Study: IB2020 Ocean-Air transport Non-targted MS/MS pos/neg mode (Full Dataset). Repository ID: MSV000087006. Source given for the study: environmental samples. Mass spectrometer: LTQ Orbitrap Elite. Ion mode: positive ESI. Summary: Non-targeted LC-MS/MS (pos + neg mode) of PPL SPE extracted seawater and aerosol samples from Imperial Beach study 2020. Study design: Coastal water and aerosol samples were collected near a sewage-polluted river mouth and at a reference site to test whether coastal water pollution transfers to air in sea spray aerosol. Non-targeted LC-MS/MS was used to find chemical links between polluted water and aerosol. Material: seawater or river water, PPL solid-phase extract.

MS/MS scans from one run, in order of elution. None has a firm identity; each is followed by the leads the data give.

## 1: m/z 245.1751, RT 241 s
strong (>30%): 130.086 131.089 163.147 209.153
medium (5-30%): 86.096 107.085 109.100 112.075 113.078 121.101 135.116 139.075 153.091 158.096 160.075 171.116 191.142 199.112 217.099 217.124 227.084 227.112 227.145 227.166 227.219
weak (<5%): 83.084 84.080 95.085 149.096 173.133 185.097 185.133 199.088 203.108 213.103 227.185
Ion formula probably C13H25O4+. The call may need more than this one scan.

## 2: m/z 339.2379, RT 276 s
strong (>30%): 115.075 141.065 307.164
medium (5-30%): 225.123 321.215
The ion is C16H35O7+. This scan alone may not settle the call.

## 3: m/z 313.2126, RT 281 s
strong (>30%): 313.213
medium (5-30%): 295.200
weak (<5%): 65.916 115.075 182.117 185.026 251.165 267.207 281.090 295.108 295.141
Neutral losses: H2O to 295.200. Candidate ion formulas, none certain: C16H29N2O4+ (41% of fragment height). The first would be C16H28N2O4 as [M+H]+. If C16H29N2O4+: peaks explained: 295.200 C16H27N2O3+, 182.117 C10H16NO2+, 115.075 C6H11O2+.
